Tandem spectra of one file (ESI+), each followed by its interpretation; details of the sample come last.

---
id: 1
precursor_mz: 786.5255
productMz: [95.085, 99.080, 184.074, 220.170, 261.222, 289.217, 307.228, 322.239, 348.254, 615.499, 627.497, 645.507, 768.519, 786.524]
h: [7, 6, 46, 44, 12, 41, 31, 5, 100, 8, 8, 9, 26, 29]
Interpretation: Ion formula probably C40H78NNaO10P+. This ion alone may not settle the call. Elutes at 17.9 min.
Fragment ions: 95.085: C7H11+; 99.080: C6H11O+; 220.170: C14H22NO+; 289.217: C19H29O2+; 307.228: C19H31O3+; 348.254: C21H34NO3+; 615.499: C39H67O5+; 645.507: C38H70NaO6+; 786.524: C40H78NNaO10P+ (precursor)

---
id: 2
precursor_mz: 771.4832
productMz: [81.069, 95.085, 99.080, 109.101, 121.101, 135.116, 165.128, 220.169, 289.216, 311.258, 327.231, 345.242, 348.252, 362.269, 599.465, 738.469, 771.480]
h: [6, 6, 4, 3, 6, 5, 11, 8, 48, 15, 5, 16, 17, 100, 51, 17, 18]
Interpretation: Low-mass fragments fit 165.128 C11H17O+, 121.101 C9H13+, 95.085 C7H11+. No formula scored well. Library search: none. Elutes at 18.0 min.

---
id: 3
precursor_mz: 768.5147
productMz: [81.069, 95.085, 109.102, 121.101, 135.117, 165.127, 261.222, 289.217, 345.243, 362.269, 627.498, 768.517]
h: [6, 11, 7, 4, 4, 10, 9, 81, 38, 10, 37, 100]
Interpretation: Probably PS O-36:5, C42H74NO9P, as [M+H]+. Elutes at 18.2 min.
Fragment ions: 81.069: C6H9+; 95.085: C7H11+; 109.102: C8H13+; 121.101: C9H13+; 135.117: C10H15+; 165.127: C11H17O+; 261.222: C18H29O+; 289.217: C19H29O2+; 345.243: C22H33O3+; 362.269: C22H36NO3+; 627.498: C40H67O5+; 768.517: C42H75NO9P+ (precursor)

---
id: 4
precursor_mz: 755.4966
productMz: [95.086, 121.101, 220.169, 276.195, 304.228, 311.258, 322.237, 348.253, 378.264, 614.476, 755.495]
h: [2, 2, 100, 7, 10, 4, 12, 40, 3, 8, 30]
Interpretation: Formula candidates: C40H72N2O9P+ 0.25. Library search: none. Elutes at 17.0 min.

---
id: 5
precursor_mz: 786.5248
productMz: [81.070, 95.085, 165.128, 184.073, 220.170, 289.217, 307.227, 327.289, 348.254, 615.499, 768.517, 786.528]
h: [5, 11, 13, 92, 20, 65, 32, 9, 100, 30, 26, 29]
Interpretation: Low-mass fragments fit 165.128 C11H17O+, 95.085 C7H11+, 81.070 C6H9+. No formula scored well. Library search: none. Elutes at 18.0 min.

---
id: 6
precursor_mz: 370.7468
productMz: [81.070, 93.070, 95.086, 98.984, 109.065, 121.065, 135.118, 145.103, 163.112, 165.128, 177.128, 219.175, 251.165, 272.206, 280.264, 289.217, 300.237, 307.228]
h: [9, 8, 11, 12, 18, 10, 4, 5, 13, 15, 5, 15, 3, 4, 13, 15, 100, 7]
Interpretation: Low-mass fragments fit 165.128 C11H17O+, 163.112 C11H15O+, 121.065 C8H9O+, 109.065 C7H9O+, 95.086 C7H11+, 93.070 C7H9+, 81.070 C6H9+. No formula scored well. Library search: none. Elutes at 17.1 min.

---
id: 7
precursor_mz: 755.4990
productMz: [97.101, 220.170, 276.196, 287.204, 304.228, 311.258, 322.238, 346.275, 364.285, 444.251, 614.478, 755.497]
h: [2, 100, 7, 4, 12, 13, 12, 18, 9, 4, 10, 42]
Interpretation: Formula candidates: C47H67N2O6+ 0.10. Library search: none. Elutes at 17.3 min.

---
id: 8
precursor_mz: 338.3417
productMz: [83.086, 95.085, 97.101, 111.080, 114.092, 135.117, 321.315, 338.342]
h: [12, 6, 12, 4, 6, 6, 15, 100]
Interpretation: Likely formula C22H43NO ([M+H]+, ion C22H44NO+). Elutes at 18.8 min.
Fragment ions: 83.086: C6H11+; 95.085: C7H11+; 97.101: C7H13+; 111.080: C7H11O+; 114.092: C6H12NO+; 135.117: C10H15+; 321.315: C22H41O+ loss of NH3; 338.342: C22H44NO+ (precursor)

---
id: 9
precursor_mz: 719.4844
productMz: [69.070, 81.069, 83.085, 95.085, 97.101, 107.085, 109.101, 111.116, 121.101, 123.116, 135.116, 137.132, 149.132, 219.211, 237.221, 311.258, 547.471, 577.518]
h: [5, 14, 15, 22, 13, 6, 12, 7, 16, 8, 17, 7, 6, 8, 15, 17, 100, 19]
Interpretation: Ion formula probably C38H72O10P+. Elutes at 18.7 min.
Fragment ions: 69.070: C5H9+; 81.069: C6H9+; 83.085: C6H11+; 95.085: C7H11+; 97.101: C7H13+; 107.085: C8H11+; 109.101: C8H13+; 111.116: C8H15+; 121.101: C9H13+; 123.116: C9H15+; 135.116: C10H15+; 137.132: C10H17+; 149.132: C11H17+; 219.211: C16H27+; 237.221: C16H29O+; 311.258: C19H35O3+; 547.471: C35H63O4+; 577.518: C37H69O4+

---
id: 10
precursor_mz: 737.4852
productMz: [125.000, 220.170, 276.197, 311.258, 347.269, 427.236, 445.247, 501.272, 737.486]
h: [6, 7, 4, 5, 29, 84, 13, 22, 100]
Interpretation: Formula candidates: C40H70N2O8P+ 0.18. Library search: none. Elutes at 18.8 min.

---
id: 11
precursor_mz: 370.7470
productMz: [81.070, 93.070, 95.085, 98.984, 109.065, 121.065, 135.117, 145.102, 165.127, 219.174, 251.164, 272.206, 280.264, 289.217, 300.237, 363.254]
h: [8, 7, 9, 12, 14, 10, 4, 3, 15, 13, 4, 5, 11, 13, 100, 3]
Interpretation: Low-mass fragments fit 165.127 C11H17O+, 121.065 C8H9O+, 109.065 C7H9O+, 95.085 C7H11+, 93.070 C7H9+, 81.070 C6H9+. No formula scored well. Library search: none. Elutes at 17.1 min.

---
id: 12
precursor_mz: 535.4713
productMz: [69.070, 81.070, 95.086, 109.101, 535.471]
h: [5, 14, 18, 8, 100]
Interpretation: Ion formula probably C34H63O4+. Elutes at 18.7 min.
Fragment ions: 69.070: C5H9+; 81.070: C6H9+; 95.086: C7H11+; 109.101: C8H13+; 535.471: C34H63O4+ (precursor)

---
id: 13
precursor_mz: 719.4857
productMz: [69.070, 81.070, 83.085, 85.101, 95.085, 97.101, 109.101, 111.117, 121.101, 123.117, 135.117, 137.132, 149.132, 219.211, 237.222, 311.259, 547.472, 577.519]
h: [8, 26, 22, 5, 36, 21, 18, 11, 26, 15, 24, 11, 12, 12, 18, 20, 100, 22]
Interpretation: Ion formula probably C38H72O10P+. Elutes at 18.7 min.
Fragment ions: 69.070: C5H9+; 81.070: C6H9+; 83.085: C6H11+; 85.101: C6H13+; 95.085: C7H11+; 97.101: C7H13+; 109.101: C8H13+; 111.117: C8H15+; 121.101: C9H13+; 123.117: C9H15+; 135.117: C10H15+; 137.132: C10H17+; 149.132: C11H17+; 219.211: C16H27+; 237.222: C16H29O+; 311.259: C19H35O3+; 547.472: C35H63O4+; 577.519: C37H69O4+

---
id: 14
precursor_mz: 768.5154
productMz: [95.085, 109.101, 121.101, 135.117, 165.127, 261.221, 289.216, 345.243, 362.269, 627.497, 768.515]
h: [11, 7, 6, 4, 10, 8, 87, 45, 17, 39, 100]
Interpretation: Probably PS O-36:5, C42H74NO9P, as [M+H]+. Elutes at 18.2 min.
Fragment ions: 95.085: C7H11+; 109.101: C8H13+; 121.101: C9H13+; 135.117: C10H15+; 165.127: C11H17O+; 261.221: C18H29O+; 289.216: C19H29O2+; 345.243: C22H33O3+; 362.269: C22H36NO3+; 627.497: C40H67O5+; 768.515: C42H75NO9P+ (precursor)

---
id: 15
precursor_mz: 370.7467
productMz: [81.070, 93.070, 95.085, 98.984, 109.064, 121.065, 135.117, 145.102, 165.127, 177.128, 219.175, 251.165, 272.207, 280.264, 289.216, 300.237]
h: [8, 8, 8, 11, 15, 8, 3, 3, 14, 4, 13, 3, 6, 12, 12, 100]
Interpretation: Low-mass fragments fit 165.127 C11H17O+, 121.065 C8H9O+, 109.064 C7H9O+, 95.085 C7H11+, 93.070 C7H9+, 81.070 C6H9+. No formula scored well. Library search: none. Elutes at 17.1 min.

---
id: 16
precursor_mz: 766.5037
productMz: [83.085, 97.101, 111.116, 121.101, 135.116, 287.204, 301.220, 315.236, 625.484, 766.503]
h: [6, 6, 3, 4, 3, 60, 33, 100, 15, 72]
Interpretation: Mass differences fit C2H8NO4P to 625.484. Low-mass fragments fit 97.101 C7H13+, 83.085 C6H11+. No formula scored well. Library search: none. Elutes at 17.1 min.

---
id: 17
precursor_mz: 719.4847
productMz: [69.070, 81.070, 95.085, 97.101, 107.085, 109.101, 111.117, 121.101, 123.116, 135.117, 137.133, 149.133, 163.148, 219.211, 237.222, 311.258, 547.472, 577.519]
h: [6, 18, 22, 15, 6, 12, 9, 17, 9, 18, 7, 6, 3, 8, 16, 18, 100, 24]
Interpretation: Ion formula probably C38H72O10P+. Elutes at 18.5 min.
Fragment ions: 69.070: C5H9+; 81.070: C6H9+; 95.085: C7H11+; 97.101: C7H13+; 107.085: C8H11+; 109.101: C8H13+; 111.117: C8H15+; 121.101: C9H13+; 123.116: C9H15+; 135.117: C10H15+; 137.133: C10H17+; 149.133: C11H17+; 219.211: C16H27+; 237.222: C16H29O+; 311.258: C19H35O3+; 547.472: C35H63O4+; 577.519: C37H69O4+

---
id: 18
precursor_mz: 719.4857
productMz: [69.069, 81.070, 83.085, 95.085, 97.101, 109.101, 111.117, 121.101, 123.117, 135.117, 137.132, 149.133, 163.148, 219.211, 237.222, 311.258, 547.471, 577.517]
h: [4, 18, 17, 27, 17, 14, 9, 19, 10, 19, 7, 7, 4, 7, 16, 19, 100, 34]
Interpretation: Ion formula probably C38H72O10P+. Elutes at 18.4 min.
Fragment ions: 69.069: C5H9+; 81.070: C6H9+; 83.085: C6H11+; 95.085: C7H11+; 97.101: C7H13+; 109.101: C8H13+; 111.117: C8H15+; 121.101: C9H13+; 123.117: C9H15+; 135.117: C10H15+; 137.132: C10H17+; 149.133: C11H17+; 219.211: C16H27+; 237.222: C16H29O+; 311.258: C19H35O3+; 547.471: C35H63O4+; 577.517: C37H69O4+

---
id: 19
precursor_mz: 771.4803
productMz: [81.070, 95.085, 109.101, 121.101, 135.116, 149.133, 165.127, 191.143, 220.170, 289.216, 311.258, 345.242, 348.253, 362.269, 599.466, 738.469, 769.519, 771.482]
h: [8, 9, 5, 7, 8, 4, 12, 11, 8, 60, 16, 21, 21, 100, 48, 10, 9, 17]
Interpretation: Low-mass fragments fit 165.127 C11H17O+, 135.116 C10H15+, 121.101 C9H13+, 109.101 C8H13+, 95.085 C7H11+, 81.070 C6H9+. No formula scored well. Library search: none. Elutes at 18.1 min.

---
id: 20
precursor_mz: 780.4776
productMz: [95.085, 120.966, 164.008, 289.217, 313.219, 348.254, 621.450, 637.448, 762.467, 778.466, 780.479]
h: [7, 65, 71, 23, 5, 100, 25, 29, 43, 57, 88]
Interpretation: Mass differences fit H2O to 762.467. Low-mass fragments fit 95.085 C7H11+. No formula scored well. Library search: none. Elutes at 17.1 min.

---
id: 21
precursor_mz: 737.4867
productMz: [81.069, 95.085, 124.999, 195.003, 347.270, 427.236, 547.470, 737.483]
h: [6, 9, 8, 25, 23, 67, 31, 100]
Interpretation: Low-mass fragments fit 95.085 C7H11+. Formula candidates: C40H70N2O8P+ 0.28. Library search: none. Elutes at 18.6 min.

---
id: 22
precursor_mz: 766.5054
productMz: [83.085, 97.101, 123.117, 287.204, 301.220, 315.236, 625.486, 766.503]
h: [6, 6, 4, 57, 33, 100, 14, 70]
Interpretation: Mass differences fit C2H8NO4P to 625.486. Low-mass fragments fit 97.101 C7H13+, 83.085 C6H11+. No formula scored well. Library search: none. Elutes at 17.1 min.

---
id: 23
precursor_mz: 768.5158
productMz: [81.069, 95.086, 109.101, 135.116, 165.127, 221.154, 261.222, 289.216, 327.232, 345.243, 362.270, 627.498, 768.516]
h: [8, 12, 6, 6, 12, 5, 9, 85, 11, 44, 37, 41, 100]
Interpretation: Probably PS O-36:5, C42H74NO9P, as [M+H]+. Elutes at 18.1 min.
Fragment ions: 81.069: C6H9+; 95.086: C7H11+; 109.101: C8H13+; 135.116: C10H15+; 165.127: C11H17O+; 221.154: C14H21O2+; 261.222: C18H29O+; 289.216: C19H29O2+; 327.232: C22H31O2+; 345.243: C22H33O3+; 362.270: C22H36NO3+; 627.498: C40H67O5+; 768.516: C42H75NO9P+ (precursor)

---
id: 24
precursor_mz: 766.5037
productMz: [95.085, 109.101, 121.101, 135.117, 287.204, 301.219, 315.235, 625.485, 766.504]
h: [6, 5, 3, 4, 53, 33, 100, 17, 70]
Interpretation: Mass differences fit C2H8NO4P to 625.485. Low-mass fragments fit 95.085 C7H11+. No formula scored well. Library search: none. Elutes at 17.1 min.

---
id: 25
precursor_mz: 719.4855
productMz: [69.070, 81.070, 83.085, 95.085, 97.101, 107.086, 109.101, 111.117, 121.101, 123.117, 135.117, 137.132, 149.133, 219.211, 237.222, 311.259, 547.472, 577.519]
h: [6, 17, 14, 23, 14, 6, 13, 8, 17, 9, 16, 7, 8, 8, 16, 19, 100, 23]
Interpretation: Ion formula probably C38H72O10P+. Elutes at 18.5 min.
Fragment ions: 69.070: C5H9+; 81.070: C6H9+; 83.085: C6H11+; 95.085: C7H11+; 97.101: C7H13+; 107.086: C8H11+; 109.101: C8H13+; 111.117: C8H15+; 121.101: C9H13+; 123.117: C9H15+; 135.117: C10H15+; 137.132: C10H17+; 149.133: C11H17+; 219.211: C16H27+; 237.222: C16H29O+; 311.259: C19H35O3+; 547.472: C35H63O4+; 577.519: C37H69O4+

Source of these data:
Source: Vibrio
Acquired on: impact II
Extract: Lyophilized
Strain: Of7-H2
Medium: agar
Title: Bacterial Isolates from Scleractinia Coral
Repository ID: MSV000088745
